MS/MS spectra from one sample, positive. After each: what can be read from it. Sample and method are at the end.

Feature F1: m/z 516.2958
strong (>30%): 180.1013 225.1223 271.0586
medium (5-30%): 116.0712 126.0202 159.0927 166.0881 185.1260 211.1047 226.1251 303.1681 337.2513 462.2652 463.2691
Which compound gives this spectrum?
Best ion formula, uncertain: C26H46NO7S+. This scan alone may not settle the call. RT 4.1 min.

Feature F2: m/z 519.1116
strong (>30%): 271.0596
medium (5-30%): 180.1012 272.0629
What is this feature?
[M+H]+ of C24H22O13; a weak lead is O=C(O)CC(=O)OCC1OC(Oc2cc(O)c3c(=O)cc(-c4ccc(O)cc4)oc3c2)C(O)C(O)C1O or something close to it. RT 4.1 min.
Annotated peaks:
- 271.0596: C15H11O5+
Candidates, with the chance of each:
- Pelargonidin 3-O-(6-O-malonyl-glucoside), O=C(O)CC(=O)OCC1OC(Oc2cc3c(O)cc(O)cc3[o+]c2-c2ccc(O)cc2)C(O)C(O)C1O as [M]+, p=0.10
- O=C(O)CC(=O)OCC1OC(Oc2cc(O)c3c(=O)cc(-c4ccc(O)cc4)oc3c2)C(O)C(O)C1O as [M+H]+, p=0.03
- something else, p=0.87

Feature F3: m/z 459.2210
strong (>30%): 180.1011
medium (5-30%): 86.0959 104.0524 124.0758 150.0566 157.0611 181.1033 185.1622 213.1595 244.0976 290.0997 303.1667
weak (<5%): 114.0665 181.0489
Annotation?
Fragments with one fitting formula: 124.0758 C7H10NO+, 86.0959 C5H12N+. RT 4.2 min.

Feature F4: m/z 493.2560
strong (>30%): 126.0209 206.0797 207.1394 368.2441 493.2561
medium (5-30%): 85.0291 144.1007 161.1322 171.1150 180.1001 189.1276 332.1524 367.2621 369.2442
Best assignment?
Fragments with one fitting formula: 161.1322 C12H17+. RT 4.2 min.

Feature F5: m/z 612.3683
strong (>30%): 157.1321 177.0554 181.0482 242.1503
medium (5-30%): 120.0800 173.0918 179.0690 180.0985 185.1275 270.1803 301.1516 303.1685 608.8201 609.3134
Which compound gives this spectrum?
Fragments with one fitting formula: 173.0918 C7H13N2O3+, 120.0800 C8H10N+. RT 4.2 min.

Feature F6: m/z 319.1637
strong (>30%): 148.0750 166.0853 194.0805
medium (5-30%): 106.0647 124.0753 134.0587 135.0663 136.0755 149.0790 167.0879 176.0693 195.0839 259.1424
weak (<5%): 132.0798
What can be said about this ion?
Likely formula C17H22N2O4 ([M+H]+, ion C17H23N2O4+). RT 4.3 min.
Annotated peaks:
- 259.1424: C15H19N2O2+ loss of C2H4O2
- 194.0805: C10H12NO3+ loss of C7H11NO
- 176.0693: C10H10NO2+ loss of C7H13NO2
- 166.0853: C9H12NO2+ loss of C8H11NO2
- 148.0750: C9H10NO+ loss of C8H13NO3
- 136.0755: C8H10NO+ loss of C9H13NO3
- 134.0587: C8H8NO+ loss of C9H15NO3
- 132.0798: C9H10N+ loss of C8H13NO4
- 124.0753: C7H10NO+ loss of C10H13NO3
- 106.0647: C7H8N+

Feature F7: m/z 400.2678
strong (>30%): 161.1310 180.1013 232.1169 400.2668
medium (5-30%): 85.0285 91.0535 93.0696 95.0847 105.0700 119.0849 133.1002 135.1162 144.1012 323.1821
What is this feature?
Tentatively the lipid CAR 14:2;O2 (C21H37NO6, [M+H]+). RT 4.3 min.
Annotated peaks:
- 400.2668: C21H38NO6+ precursor
- 232.1169: C10H18NO5+ loss of C11H20O
- 180.1013: C10H14NO2+
- 161.1310: C12H17+
- 144.1012: C7H14NO2+
- 135.1162: C10H15+
- 133.1002: C10H13+
- 119.0849: C9H11+
- 105.0700: C8H9+
- 95.0847: C7H11+
- 93.0696: C7H9+
- 91.0535: C7H7+
- 85.0285: C4H5O2+

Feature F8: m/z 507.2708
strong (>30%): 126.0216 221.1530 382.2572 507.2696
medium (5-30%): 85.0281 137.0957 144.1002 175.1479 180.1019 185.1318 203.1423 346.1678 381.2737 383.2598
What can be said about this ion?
Best ion formula, uncertain: C23H43N2O8S+. RT 4.4 min.
Annotated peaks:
- 507.2696: C23H43N2O8S+ precursor
- 382.2572: C21H36NO5+ loss of C2H7NO3S
- 381.2737: C21H37N2O4+ loss of C2H6O4S
- 346.1678: C16H28NO5S+ loss of C7H15NO3
- 221.1530: C14H21O2+
- 203.1423: C14H19O+
- 185.1318: C14H17+
- 180.1019: C10H14NO2+
- 175.1479: C13H19+
- 137.0957: C9H13O+
- 126.0216: C2H8NO3S+
- 85.0281: C4H5O2+

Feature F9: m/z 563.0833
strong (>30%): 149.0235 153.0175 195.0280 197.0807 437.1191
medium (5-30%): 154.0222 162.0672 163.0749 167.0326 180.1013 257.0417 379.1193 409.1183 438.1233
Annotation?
Unassigned. RT 4.4 min.

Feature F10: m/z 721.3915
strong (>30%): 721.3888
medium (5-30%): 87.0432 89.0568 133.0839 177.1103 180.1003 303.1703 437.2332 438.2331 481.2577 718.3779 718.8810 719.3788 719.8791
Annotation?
Fragments with one fitting formula: 87.0432 C4H7O2+. RT 4.4 min.

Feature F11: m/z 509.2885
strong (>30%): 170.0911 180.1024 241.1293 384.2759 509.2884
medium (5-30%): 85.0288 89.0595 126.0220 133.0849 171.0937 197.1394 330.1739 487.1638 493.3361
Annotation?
Likely formula C23H44N2O8S ([M+H]+, ion C23H45N2O8S+). This scan alone may not settle the call. RT 4.5 min.
Annotated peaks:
- 509.2884: C23H45N2O8S+ precursor
- 330.1739: C16H28NO4S+ loss of C7H17NO4
- 241.1293: C12H19NO4+•
- 133.0849: C6H13O3+
- 126.0220: C2H8NO3S+
- 89.0595: C4H9O2+
- 85.0288: C4H5O2+
Candidates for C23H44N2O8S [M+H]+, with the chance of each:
- C[N+](C)(C)CC(CC(=O)[O-])OC(=O)CCCCCCCCCCCCC(=O)NCCS(=O)(=O)O (in silico), p=0.17
- something else, p=0.83

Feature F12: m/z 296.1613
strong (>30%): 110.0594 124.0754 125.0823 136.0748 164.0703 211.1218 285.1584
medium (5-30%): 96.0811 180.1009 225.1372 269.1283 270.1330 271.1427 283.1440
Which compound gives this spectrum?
Fragments with one fitting formula: 124.0754 C7H10NO+, 96.0811 C6H10N+. RT 4.5 min.

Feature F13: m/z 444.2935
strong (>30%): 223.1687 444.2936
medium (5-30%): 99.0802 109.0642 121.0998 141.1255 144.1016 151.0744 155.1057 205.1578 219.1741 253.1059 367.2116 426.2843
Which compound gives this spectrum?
Best ion formula, uncertain: C23H42NO7+. RT 4.5 min.
Annotated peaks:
- 444.2936: C23H42NO7+ precursor
- 426.2843: C23H40NO6+ loss of H2O
- 367.2116: C20H31O6+ loss of C3H11NO
- 223.1687: C14H23O2+
- 219.1741: C15H23O+
- 205.1578: C14H21O+
- 155.1057: C9H15O2+
- 151.0744: C9H11O2+
- 144.1016: C7H14NO2+
- 121.0998: C9H13+
- 109.0642: C7H9O+
- 99.0802: C6H11O+

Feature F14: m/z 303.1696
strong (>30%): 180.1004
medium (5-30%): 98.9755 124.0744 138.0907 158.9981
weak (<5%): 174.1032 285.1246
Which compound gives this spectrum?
Best ion formula, uncertain: C17H23N2O3+. RT 4.6 min.
Annotated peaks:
- 180.1004: C10H14NO2+ loss of C7H9NO
- 138.0907: C8H12NO+ loss of C9H11NO2
- 124.0744: C7H10NO+ loss of C10H13NO2

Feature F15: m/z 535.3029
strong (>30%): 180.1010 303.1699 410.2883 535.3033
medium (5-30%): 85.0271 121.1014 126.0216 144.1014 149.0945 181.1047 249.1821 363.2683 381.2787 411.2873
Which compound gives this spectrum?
Likely formula C25H46N2O8S ([M+H]+, ion C25H47N2O8S+). This scan alone may not settle the call. RT 4.8 min.
Annotated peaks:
- 535.3033: C25H47N2O8S+ precursor
- 411.2873: C19H43N2O5S+ loss of C6H4O3
- 410.2883: C23H40NO5+ loss of C2H7NO3S
- 381.2787: C18H41N2O4S+ loss of C7H6O4
- 363.2683: C18H39N2O3S+ loss of C7H8O5
- 180.1010: C10H14NO2+
- 144.1014: C7H14NO2+
- 126.0216: C2H8NO3S+
- 121.1014: C9H13+
Candidates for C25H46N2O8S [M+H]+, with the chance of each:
- C[N+](C)(C)CC(CC(=O)[O-])OC(=O)CCCCCCCC=CCCCCCC(=O)NCCS(=O)(=O)O (in silico), p=0.16
- something else, p=0.84

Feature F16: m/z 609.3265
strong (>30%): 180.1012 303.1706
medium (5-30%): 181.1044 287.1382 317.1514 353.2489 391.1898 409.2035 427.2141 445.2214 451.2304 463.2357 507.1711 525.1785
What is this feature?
Likely formula C33H44N4O7 ([M+H]+, ion C33H45N4O7+). RT 4.9 min.
Annotated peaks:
- 463.2357: C31H31N2O2+ loss of C2H14N2O5
- 427.2141: C28H29NO3+•
- 391.1898: C25H27O4+
- 303.1706: C17H23N2O3+
- 287.1382: C16H19N2O3+
- 180.1012: C10H14NO2+
Candidates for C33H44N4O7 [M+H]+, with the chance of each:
- CCC1=C(C)C(Cc2[nH]c(Cc3[nH]c(CC4NC(=O)C(C)=C4CCO)c(C)c3CCC(=O)O)c(CCC(=O)O)c2C)NC1=O, p=0.30
- CC=C1C(=O)NC(Cc2[nH]c(Cc3[nH]c(=CC4NC(=O)C(C)C4CC)c(=CO)c3CCC(=O)O)c(CCC(=O)O)c2C)C1C, p=0.04
- CCC1C(=O)NC(Cc2[nH]c(Cc3[nH]c(C=C4NC(=O)C(C)C4CC)c(C)c3CCC(=O)O)c(CCC(=O)O)c2C)C1=CO, p=0.04
- something else, p=0.62

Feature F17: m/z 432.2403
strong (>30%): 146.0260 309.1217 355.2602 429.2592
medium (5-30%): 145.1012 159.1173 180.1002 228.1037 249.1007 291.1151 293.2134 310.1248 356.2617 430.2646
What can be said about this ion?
Fragments with one fitting formula: 145.1012 C11H13+. RT 4.9 min.

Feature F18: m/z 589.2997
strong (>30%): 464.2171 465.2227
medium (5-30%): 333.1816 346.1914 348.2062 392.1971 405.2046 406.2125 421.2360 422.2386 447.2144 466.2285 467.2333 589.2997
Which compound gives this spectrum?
Likely formula C33H40N4O6 ([M+H]+, ion C33H41N4O6+). Likely class: Tetrapyrroles and derivatives. RT 5.0 min.
Annotated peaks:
- 589.2997: C33H41N4O6+ precursor
- 465.2227: C26H31N3O5+•
- 464.2171: C26H30N3O5+ loss of C7H11NO
- 447.2144: C28H31O5+ loss of C5H10N4O
- 405.2046: C26H29O4+ loss of C7H12N4O2
- 348.2062: C22H26N3O+
- 346.1914: C22H24N3O+
Candidates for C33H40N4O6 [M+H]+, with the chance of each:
- CC=C1C(=CC2=NC(=Cc3[nH]c(CC4NC(=O)C(CC)=C4C)c(C)c3CCC(=O)O)C(CCC(=O)O)=C2C)NC(=O)C1C (in silico), p=0.13
- something else, p=0.87

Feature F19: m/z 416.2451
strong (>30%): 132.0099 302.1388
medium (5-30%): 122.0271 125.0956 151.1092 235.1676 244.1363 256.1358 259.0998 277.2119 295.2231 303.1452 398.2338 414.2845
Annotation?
Mass differences fit H2O to 398.2338. RT 5.0 min.

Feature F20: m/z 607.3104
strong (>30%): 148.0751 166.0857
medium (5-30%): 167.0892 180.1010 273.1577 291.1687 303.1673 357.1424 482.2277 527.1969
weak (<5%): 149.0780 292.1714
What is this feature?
Likely formula C33H42N4O7 ([M+H]+, ion C33H43N4O7+). RT 5.1 min.
Annotated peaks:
- 482.2277: C26H32N3O6+ loss of C7H11NO
- 357.1424: C19H21N2O5+
- 291.1687: C16H23N2O3+
- 273.1577: C16H21N2O2+
- 180.1010: C10H14NO2+
- 166.0857: C9H12NO2+
- 148.0751: C9H10NO+

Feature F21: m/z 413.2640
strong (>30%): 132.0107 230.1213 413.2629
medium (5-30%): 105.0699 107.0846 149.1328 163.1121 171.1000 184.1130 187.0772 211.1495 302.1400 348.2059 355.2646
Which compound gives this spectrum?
Best ion formula, uncertain: C24H38NaO4+. This scan alone may not settle the call. RT 5.2 min.

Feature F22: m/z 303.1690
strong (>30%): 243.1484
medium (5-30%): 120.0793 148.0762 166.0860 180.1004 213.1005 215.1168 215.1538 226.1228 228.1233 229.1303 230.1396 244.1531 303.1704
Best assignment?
[M+H]+ of C17H22N2O3; a weak lead is CCC1=C(C)C(=O)NC1=Cc1[nH]c(C)c(CCC(=O)O)c1C or something close to it. RT 5.2 min.
Annotated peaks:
- 303.1704: C17H23N2O3+ precursor
- 243.1484: C15H19N2O+ loss of C2H4O2
- 230.1396: C14H18N2O+•
- 226.1228: C15H16NO+ loss of C2H7NO2
- 215.1538: C14H19N2+ loss of C3H4O3
- 215.1168: C13H15N2O+ loss of C4H8O2
- 213.1005: C13H13N2O+ loss of C4H10O2
- 180.1004: C10H14NO2+ loss of C7H9NO
- 166.0860: C9H12NO2+ loss of C8H11NO
- 148.0762: C9H10NO+ loss of C8H13NO2
Candidates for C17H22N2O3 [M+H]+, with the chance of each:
- CCC1=C(C)C(=O)NC1=Cc1[nH]c(C)c(CCC(=O)O)c1C, p=0.20
- CCC1=C(CC)C(=Cc2[nH]cc(CCC(=O)O)c2C)NC1=O, p=0.04
- CCC1=C(C)C(=O)NC1=Cc1cc(C)c(CCCC(=O)O)[nH]1, p=0.03
- something else, p=0.73

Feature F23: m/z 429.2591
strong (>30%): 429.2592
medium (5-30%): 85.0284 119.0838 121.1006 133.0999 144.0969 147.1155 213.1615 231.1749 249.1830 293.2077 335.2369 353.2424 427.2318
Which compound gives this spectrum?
Best ion formula, uncertain: C24H38NaO5+. RT 5.3 min.
Annotated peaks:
- 429.2592: C24H38NaO5+ precursor
- 353.2424: C22H34NaO2+ loss of C2H4O3
- 335.2369: C24H31O+ loss of H7NaO4
- 293.2077: C16H30NaO3+ loss of C8H8O2
- 147.1155: C11H15+
- 133.0999: C10H13+
- 121.1006: C9H13+
- 85.0284: C4H5O2+

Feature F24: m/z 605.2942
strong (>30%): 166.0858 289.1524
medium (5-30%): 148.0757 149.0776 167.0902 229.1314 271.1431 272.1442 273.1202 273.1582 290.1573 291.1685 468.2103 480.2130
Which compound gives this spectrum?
Likely formula C33H40N4O7 ([M+H]+, ion C33H41N4O7+). Likely class: Tetrapyrroles and derivatives. RT 5.4 min.
Annotated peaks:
- 468.2103: C25H30N3O6+ loss of C8H11NO
- 291.1685: C16H23N2O3+
- 289.1524: C16H21N2O3+
- 273.1582: C16H21N2O2+
- 273.1202: C12H19NO6+•
- 271.1431: C16H19N2O2+
- 166.0858: C9H12NO2+
- 148.0757: C9H10NO+

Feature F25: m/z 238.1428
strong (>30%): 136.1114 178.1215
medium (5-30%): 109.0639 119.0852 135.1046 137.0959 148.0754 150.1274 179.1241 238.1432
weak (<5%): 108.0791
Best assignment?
Likely formula C13H19NO3 ([M+H]+, ion C13H20NO3+). RT 5.4 min.
Annotated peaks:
- 238.1432: C13H20NO3+ precursor
- 178.1215: C11H16NO+ loss of C2H4O2
- 150.1274: C10H16N+ loss of C3H4O3
- 148.0754: C9H10NO+ loss of C4H10O2
- 137.0959: C9H13O+ loss of C4H7NO2
- 136.1114: C9H14N+ loss of C4H6O3
- 119.0852: C9H11+ loss of C4H9NO3
- 109.0639: C7H9O+ loss of C6H11NO2

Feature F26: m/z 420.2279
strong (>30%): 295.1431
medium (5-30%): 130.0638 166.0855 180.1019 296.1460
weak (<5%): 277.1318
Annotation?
Best ion formula, uncertain: C25H30N3O3+. RT 5.4 min.
Annotated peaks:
- 295.1431: C18H19N2O2+ loss of C7H11NO
- 277.1318: C18H17N2O+ loss of C7H13NO2
- 180.1019: C10H14NO2+
- 166.0855: C9H12NO2+
- 130.0638: C9H8N+

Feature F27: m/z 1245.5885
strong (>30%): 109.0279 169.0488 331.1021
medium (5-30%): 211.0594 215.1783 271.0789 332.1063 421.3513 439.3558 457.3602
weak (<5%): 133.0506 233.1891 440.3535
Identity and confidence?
[M+H]+ of C60H92O27; a weak lead is Soyasaponin Ah, CC(=O)OCC1OC(OC2C(O)COC(OC3C(O)C(C)(C)CC4C5=CCC6C7(C)CCC(OC8OC(C(=O)O)C(O)C(O)C8OC8OCC(O)C(O)C8O)C(C)(CO)C7CCC6(C)C5(C)CCC43C)C2O)C(OC(C)=O)C(OC(C)=O)C1OC(C)=O or something close to it. Likely class: Prenol lipids. RT 5.5 min.
Annotated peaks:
- 439.3558: C30H47O2+
- 421.3513: C23H49O6+
- 331.1021: C14H19O9+
- 233.1891: C16H25O+
- 215.1783: C16H23+
- 211.0594: C10H11O5+
- 169.0488: C8H9O4+
- 109.0279: C6H5O2+
Candidates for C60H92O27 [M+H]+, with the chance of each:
- Soyasaponin Ah, CC(=O)OCC1OC(OC2C(O)COC(OC3C(O)C(C)(C)CC4C5=CCC6C7(C)CCC(OC8OC(C(=O)O)C(O)C(O)C8OC8OCC(O)C(O)C8O)C(C)(CO)C7CCC6(C)C5(C)CCC43C)C2O)C(OC(C)=O)C(OC(C)=O)C1OC(C)=O, p=0.68
- something else, p=0.32

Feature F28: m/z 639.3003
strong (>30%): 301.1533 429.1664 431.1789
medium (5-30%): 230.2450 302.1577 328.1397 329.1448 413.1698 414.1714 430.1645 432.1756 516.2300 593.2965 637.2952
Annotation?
Candidate ion formulas, none certain: C33H43N4O9+ 0.12. RT 5.5 min.

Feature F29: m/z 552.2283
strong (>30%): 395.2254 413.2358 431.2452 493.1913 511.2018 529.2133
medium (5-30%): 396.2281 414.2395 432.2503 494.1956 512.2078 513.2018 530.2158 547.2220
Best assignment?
Not annotated. RT 5.6 min.

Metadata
Species: Acinonyx jubatus
MS platform: maXis
Study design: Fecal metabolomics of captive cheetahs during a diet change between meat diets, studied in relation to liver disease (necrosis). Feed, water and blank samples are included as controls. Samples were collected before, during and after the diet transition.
Sample metadata: material: feces; health: unhealthy; time: Day 21; method: C18 positive ESI maXis
Title: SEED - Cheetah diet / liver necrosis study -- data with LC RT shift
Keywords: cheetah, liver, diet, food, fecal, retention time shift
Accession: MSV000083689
